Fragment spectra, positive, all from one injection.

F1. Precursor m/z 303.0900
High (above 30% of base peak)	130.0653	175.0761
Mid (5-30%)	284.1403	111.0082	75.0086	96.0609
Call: Ion formula probably C16H15O6+. This ion alone may not settle the call. Much of the strong signal is not assigned to this ion. tR 21.1 min.

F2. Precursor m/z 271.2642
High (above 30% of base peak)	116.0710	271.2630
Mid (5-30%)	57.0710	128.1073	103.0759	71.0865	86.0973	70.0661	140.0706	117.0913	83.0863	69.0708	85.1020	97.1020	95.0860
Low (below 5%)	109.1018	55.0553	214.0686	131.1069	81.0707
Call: Small ions: 103.0759 C5H11O2+, 97.1020 C7H13+, 85.1020 C6H13+, 83.0863 C6H11+, 71.0865 C5H11+, 70.0661 C4H8N+, 69.0708 C5H9+, 57.0710 C4H9+. tR 21.1 min.

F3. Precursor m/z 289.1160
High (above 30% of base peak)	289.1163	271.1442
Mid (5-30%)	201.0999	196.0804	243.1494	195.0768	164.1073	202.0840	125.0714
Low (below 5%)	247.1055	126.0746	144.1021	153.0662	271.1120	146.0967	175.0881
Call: Ion formula C13H18N2NaO4+; adduct and structure open. This ion alone may not settle the call. tR 21.1 min.

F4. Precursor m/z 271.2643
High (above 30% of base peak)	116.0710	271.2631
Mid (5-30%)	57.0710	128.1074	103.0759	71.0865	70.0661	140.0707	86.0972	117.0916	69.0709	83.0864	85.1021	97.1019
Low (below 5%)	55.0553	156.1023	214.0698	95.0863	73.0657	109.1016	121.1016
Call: Small ions: 117.0916 C6H13O2+, 103.0759 C5H11O2+, 97.1019 C7H13+, 85.1021 C6H13+, 83.0864 C6H11+, 71.0865 C5H11+, 70.0661 C4H8N+, 69.0709 C5H9+, 57.0710 C4H9+. tR 21.1 min.

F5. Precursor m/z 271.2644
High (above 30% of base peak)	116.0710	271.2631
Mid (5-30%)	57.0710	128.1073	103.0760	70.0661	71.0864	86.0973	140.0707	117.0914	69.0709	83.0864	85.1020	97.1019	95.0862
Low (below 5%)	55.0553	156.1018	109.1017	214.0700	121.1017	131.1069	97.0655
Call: Small ions: 103.0760 C5H11O2+, 97.1019 C7H13+, 85.1020 C6H13+, 83.0864 C6H11+, 71.0864 C5H11+, 70.0661 C4H8N+, 69.0709 C5H9+, 57.0710 C4H9+. tR 21.1 min.

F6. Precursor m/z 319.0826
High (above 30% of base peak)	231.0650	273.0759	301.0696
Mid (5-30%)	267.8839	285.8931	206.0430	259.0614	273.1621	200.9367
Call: Ion formula probably C16H15O7+. A better scan would help confirm this. (p = 0.69). tR 21.2 min.
Assigned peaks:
- m/z 273.0759 C15H13O5+ loss of CH2O2
- m/z 259.0614 C14H11O5+ loss of C2H4O2
- m/z 231.0650 C13H11O4+ loss of C3H4O3

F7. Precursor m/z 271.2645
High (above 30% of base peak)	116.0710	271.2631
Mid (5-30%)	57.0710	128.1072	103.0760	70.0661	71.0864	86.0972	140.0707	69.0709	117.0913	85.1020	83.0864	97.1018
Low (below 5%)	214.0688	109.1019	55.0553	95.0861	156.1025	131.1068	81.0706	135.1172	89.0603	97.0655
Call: Small ions: 103.0760 C5H11O2+, 97.1018 C7H13+, 85.1020 C6H13+, 83.0864 C6H11+, 71.0864 C5H11+, 70.0661 C4H8N+, 69.0709 C5H9+, 57.0710 C4H9+. tR 21.2 min.

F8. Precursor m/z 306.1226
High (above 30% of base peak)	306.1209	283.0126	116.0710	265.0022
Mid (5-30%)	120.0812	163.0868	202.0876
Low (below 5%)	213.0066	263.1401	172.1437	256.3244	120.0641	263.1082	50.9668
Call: Ion formula C16H17N3NaO2+; adduct and structure open. This ion alone may not settle the call. tR 21.2 min.

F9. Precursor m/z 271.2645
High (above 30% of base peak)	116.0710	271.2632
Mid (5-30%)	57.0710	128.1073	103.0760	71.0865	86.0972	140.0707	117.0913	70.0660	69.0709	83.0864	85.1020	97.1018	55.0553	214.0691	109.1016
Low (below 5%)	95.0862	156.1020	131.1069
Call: Small ions: 103.0760 C5H11O2+, 97.1018 C7H13+, 85.1020 C6H13+, 83.0864 C6H11+, 71.0865 C5H11+, 70.0660 C4H8N+, 69.0709 C5H9+, 57.0710 C4H9+, 55.0553 C4H7+. tR 21.2 min.

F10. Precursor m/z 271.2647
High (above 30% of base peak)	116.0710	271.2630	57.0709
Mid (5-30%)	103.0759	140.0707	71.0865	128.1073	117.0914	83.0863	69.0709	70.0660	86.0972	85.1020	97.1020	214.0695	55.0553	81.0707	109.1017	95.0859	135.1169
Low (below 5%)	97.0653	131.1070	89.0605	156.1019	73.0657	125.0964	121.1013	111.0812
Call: Small ions: 117.0914 C6H13O2+, 103.0759 C5H11O2+, 97.1020 C7H13+, 85.1020 C6H13+, 83.0863 C6H11+, 71.0865 C5H11+, 70.0660 C4H8N+, 69.0709 C5H9+, 57.0709 C4H9+, 55.0553 C4H7+. tR 21.2 min.

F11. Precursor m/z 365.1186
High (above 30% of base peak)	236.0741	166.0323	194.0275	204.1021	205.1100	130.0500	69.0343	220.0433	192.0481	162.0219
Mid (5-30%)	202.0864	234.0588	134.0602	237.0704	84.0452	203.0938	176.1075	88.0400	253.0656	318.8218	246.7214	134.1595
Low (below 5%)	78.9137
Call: Ion formula probably C17H21N2O5S+. Class: Carboxylic acids and derivatives. (p = 0.64). tR 21.3 min.
Assigned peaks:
- m/z 253.0656 C11H13N2O3S+
- m/z 237.0704 C11H13N2O2S+
- m/z 236.0741 C12H14NO2S+
- m/z 234.0588 C12H12NO2S+
- m/z 220.0433 C11H10NO2S+
- m/z 205.1100 C12H15NO2+•
- m/z 204.1021 C12H14NO2+
- m/z 203.0938 C12H13NO2+•
- m/z 202.0864 C12H12NO2+
- m/z 194.0275 C9H8NO2S+
- m/z 192.0481 C10H10NOS+
- m/z 176.1075 C11H14NO+
- m/z 166.0323 C8H8NOS+
- m/z 162.0219 C5H8NO3S+
- m/z 134.0602 C8H8NO+
- m/z 130.0500 C5H8NO3+
- m/z 88.0400 C3H6NO2+
- m/z 84.0452 C4H6NO+
- m/z 69.0343 C4H5O+

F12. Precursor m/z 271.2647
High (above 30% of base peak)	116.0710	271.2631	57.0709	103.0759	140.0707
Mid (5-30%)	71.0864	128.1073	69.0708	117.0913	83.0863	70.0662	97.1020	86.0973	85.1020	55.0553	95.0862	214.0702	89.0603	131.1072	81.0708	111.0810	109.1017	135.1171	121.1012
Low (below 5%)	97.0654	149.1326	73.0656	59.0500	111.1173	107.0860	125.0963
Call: Small ions: 131.1072 C7H15O2+, 103.0759 C5H11O2+, 97.1020 C7H13+, 89.0603 C4H9O2+, 85.1020 C6H13+, 83.0863 C6H11+, 71.0864 C5H11+, 70.0662 C4H8N+, 69.0708 C5H9+, 57.0709 C4H9+, 55.0553 C4H7+. tR 21.3 min.

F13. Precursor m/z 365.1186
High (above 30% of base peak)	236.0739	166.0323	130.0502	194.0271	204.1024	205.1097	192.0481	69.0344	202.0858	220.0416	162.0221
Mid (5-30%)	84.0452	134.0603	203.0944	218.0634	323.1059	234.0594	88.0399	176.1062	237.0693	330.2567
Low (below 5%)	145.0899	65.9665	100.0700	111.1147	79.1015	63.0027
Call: Ion formula probably C17H21N2O5S+. Class: Carboxylic acids and derivatives. (p = 0.64). tR 21.3 min.
Assigned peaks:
- m/z 323.1059 C15H19N2O4S+ loss of C2H2O
- m/z 237.0693 C11H13N2O2S+
- m/z 236.0739 C12H14NO2S+
- m/z 234.0594 C12H12NO2S+
- m/z 218.0634 C12H12NOS+
- m/z 205.1097 C12H15NO2+•
- m/z 204.1024 C12H14NO2+
- m/z 203.0944 C12H13NO2+•
- m/z 202.0858 C12H12NO2+
- m/z 194.0271 C9H8NO2S+
- m/z 192.0481 C10H10NOS+
- m/z 166.0323 C8H8NOS+
- m/z 162.0221 C5H8NO3S+
- m/z 134.0603 C8H8NO+
- m/z 130.0502 C5H8NO3+
- m/z 88.0399 C3H6NO2+
- m/z 84.0452 C4H6NO+
- m/z 69.0344 C4H5O+

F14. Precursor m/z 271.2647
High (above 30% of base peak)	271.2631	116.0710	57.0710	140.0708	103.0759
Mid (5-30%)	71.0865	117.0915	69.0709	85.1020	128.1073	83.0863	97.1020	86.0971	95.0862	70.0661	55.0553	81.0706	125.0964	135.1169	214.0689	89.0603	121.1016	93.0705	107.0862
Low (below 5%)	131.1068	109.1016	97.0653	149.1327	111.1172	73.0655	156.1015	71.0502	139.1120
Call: Small ions: 117.0915 C6H13O2+, 111.1172 C8H15+, 103.0759 C5H11O2+, 97.1020 C7H13+, 89.0603 C4H9O2+, 85.1020 C6H13+, 83.0863 C6H11+, 73.0655 C4H9O+, 71.0865 C5H11+, 70.0661 C4H8N+, 69.0709 C5H9+, 57.0710 C4H9+. tR 21.3 min.

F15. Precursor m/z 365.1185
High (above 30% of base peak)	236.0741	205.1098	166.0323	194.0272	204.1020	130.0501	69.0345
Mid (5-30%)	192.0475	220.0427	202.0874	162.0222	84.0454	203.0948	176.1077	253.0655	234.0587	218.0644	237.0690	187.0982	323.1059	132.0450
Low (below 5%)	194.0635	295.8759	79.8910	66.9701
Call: Ion formula probably C17H21N2O5S+. Class: Carboxylic acids and derivatives. (p = 0.64). tR 21.3 min.
Assigned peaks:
- m/z 323.1059 C15H19N2O4S+ loss of C2H2O
- m/z 253.0655 C11H13N2O3S+
- m/z 237.0690 C11H13N2O2S+
- m/z 236.0741 C12H14NO2S+
- m/z 234.0587 C12H12NO2S+
- m/z 220.0427 C11H10NO2S+
- m/z 218.0644 C12H12NOS+
- m/z 205.1098 C12H15NO2+•
- m/z 204.1020 C12H14NO2+
- m/z 203.0948 C12H13NO2+•
- m/z 202.0874 C12H12NO2+
- m/z 194.0635 C10H12NOS+
- m/z 194.0272 C9H8NO2S+
- m/z 192.0475 C10H10NOS+
- m/z 176.1077 C11H14NO+
- m/z 166.0323 C8H8NOS+
- m/z 162.0222 C5H8NO3S+
- m/z 132.0450 C8H6NO+
- m/z 130.0501 C5H8NO3+
- m/z 84.0454 C4H6NO+
- m/z 69.0345 C4H5O+

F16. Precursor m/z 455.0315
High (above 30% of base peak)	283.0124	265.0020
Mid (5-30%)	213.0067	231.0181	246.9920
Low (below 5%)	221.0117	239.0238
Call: Candidate ion formulas, none certain: C18H15O12S+ (score 0.57, explains 94%). Under C18H15O12S+: main product ions: 265.0020 C8H9O8S+, 246.9920 C8H7O7S+. tR 21.3 min.

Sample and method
Source: Streptomyces coelicolor
Instrument: Diones UltiMate 3000
Preparation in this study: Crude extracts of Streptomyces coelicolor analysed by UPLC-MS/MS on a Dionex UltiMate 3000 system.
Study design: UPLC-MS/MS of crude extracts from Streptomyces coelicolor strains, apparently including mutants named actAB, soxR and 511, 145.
Data set: Streptomyces data August 2019
Accession: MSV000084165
